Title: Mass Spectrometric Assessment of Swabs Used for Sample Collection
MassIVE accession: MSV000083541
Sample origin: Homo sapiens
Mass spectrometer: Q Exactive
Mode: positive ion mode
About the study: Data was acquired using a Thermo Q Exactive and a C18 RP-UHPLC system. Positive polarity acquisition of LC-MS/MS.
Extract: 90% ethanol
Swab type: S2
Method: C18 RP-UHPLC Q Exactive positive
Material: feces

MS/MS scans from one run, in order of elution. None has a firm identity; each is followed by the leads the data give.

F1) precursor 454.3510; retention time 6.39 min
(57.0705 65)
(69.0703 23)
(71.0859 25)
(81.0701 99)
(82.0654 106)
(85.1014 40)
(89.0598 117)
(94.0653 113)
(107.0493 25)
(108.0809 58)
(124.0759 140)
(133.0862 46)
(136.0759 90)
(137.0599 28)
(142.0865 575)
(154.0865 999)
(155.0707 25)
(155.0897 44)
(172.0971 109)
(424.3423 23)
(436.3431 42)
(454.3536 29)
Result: Formula candidates: C26H48NO5+, score 0.88. If right, neutral C26H47NO5, [M+H]+. Assuming C26H48NO5+: fragment formulas: 436.3431 C26H46NO4+, 172.0971 C8H14NO3+, 154.0865 C8H12NO2+, 142.0865 C7H12NO2+, 136.0759 C8H10NO+, 124.0759 C7H10NO+, 108.0809 C7H10N+, 94.0653 C6H8N+, 82.0654 C5H8N+, 81.0701 C6H9+, 57.0705 C4H9+.

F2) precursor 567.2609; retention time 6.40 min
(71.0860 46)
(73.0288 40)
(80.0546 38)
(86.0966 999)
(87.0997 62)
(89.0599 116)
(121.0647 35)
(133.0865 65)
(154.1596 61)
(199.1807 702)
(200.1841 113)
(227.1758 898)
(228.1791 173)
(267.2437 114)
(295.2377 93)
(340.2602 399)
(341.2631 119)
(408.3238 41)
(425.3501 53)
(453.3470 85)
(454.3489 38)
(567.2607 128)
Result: Low-mass fragments fit 154.1596 C10H20N+, 133.0865 C6H13O3+, 89.0599 C4H9O2+, 86.0966 C5H12N+.

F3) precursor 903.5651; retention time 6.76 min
(79.0547 325) [C6H7+]
(81.0338 184) [C5H5O+]
(81.0701 154) [C6H9+]
(83.0495 157) [C5H7O+]
(89.0599 999) [C4H9O2+]
(91.0545 288) [C7H7+]
(93.0700 290) [C7H9+]
(95.0493 360) [C6H7O+]
(111.0420 279) [C4H8NaO2+]
(121.0650 424) [C8H9O+]
(131.0854 293) [C10H11+]
(133.0862 393) [C6H13O3+]
(155.0680 345) [C6H12NaO3+]
(165.0916 140) [C10H13O2+]
(199.0945 463) [C8H16NaO4+]
(215.0895 174) [C8H16NaO5+]
(227.1260 147) [C10H20NaO4+]
(243.1198 320) [C10H20NaO5+]
(271.1498 233) [C21H19+]
(287.1464 177) [C12H24NaO6+]
(375.1984 136) [C16H32NaO8+]
(903.5665 757) [precursor]
Result: Tentative composition C45H84NaO16+.
Possible structures for C45H84O16 [M+Na]+ (probability): CCCCCCCCCc1ccc(OCCOCCOCCOCCOCCOCCOCCOCCOCCOCCOCCOCCOCCOCCOCCO)cc1 0.19; CCCCCCCCCc1ccccc1OCCOCCOCCOCCOCCOCCOCCOCCOCCOCCOCCOCCOCCOCCOCCO 0.03; something else 0.78

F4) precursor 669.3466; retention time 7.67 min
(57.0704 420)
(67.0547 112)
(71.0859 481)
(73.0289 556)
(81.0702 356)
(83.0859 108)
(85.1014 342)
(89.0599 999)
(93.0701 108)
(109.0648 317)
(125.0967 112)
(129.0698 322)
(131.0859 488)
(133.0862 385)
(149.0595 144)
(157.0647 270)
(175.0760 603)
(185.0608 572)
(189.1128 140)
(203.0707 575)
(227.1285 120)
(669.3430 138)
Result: Low-mass fragments fit 133.0862 C6H13O3+, 131.0859 C10H11+, 129.0698 C10H9+, 125.0967 C8H13O+, 93.0701 C7H9+, 89.0599 C4H9O2+, 85.1014 C6H13+, 83.0859 C6H11+, 81.0702 C6H9+, 73.0289 C3H5O2+, 71.0859 C5H11+, 67.0547 C5H7+, 57.0704 C4H9+. Formula candidates: C34H53O13+, score 0.34.

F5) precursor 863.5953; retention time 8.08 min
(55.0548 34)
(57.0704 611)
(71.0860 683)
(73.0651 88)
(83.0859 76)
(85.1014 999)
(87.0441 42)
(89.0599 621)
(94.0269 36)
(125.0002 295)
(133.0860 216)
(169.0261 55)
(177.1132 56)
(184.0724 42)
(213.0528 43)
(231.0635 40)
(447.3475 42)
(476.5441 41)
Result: Low-mass fragments fit 89.0599 C4H9O2+, 85.1014 C6H13+, 83.0859 C6H11+, 73.0651 C4H9O+, 71.0860 C5H11+, 57.0704 C4H9+.

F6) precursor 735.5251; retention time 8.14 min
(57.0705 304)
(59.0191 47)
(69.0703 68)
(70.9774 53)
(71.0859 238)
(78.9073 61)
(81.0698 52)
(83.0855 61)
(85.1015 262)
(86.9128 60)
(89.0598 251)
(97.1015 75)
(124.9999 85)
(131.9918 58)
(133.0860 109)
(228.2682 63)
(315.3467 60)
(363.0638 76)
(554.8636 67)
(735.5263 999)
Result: Low-mass fragments fit 97.1015 C7H13+, 89.0598 C4H9O2+, 85.1015 C6H13+, 83.0855 C6H11+, 81.0698 C6H9+, 71.0859 C5H11+, 69.0703 C5H9+, 57.0705 C4H9+.

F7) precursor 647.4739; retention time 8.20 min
(55.0548 23) [C4H7+]
(57.0704 168) [C4H9+]
(59.0496 36) [C3H7O+]
(71.0859 212) [C5H11+]
(81.0699 31) [C6H9+]
(83.0858 36) [C6H11+]
(85.1014 268) [C6H13+]
(87.0443 22) [C4H7O2+]
(89.0599 242) [C4H9O2+]
(95.0852 23) [C7H11+]
(109.1015 22) [C8H13+]
(125.0000 74)
(133.0860 115) [C6H13O3+]
(151.0154 29)
(169.0267 26)
(195.0996 30)
(207.1005 36)
(250.1180 27)
(277.2167 21) [C18H29O2+]
(447.3470 23)
(517.3334 22) [C25H50NaO9+]
(647.4716 999) [precursor]
Result: Likely formula C33H68O10 ([M+Na]+, ion C33H68NaO10+). Class: Organooxygen compounds. This ion alone may not settle the call.

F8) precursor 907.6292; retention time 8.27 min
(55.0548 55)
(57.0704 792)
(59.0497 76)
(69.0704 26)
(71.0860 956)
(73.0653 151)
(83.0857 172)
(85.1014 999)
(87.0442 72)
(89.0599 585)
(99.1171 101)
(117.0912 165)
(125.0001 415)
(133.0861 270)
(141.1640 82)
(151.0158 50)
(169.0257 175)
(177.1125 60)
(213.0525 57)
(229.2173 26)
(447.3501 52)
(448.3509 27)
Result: Low-mass fragments fit 141.1640 C10H21+, 133.0861 C6H13O3+, 117.0912 C6H13O2+, 99.1171 C7H15+, 89.0599 C4H9O2+, 87.0442 C4H7O2+, 85.1014 C6H13+, 83.0857 C6H11+, 73.0653 C4H9O+, 71.0860 C5H11+, 59.0497 C3H7O+, 57.0704 C4H9+, 55.0548 C4H7+.
